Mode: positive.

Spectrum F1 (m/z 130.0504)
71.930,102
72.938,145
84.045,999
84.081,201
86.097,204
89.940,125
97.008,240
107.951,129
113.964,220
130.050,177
C5H8NO3+; most likely C5H7NO3 as [M+H]+. No structure assigned. Much of the strong signal is not assigned to this ion. RT 0.3 min.

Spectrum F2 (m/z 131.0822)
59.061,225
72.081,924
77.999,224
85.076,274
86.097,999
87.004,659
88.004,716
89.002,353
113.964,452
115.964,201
Tentative composition C5H11N2O2+. Much of the strong signal is not assigned to this ion. RT 6.4 min.

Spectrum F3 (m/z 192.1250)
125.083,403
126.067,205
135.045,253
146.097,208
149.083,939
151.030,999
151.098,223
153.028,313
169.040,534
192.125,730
C9H14N5+; most likely C9H13N5 as [M+H]+. No structure assigned. RT 8.3 min.

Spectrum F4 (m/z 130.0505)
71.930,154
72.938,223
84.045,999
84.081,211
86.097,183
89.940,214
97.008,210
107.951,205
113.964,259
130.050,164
C5H8NO3+; most likely C5H7NO3 as [M+H]+. No structure assigned. Much of the strong signal is not assigned to this ion. RT 9.2 min.

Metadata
Mass spectrometer: Q Exactive
Study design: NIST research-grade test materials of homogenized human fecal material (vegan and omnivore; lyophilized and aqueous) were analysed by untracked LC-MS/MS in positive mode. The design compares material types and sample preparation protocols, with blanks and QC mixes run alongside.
Run type: blank
Method: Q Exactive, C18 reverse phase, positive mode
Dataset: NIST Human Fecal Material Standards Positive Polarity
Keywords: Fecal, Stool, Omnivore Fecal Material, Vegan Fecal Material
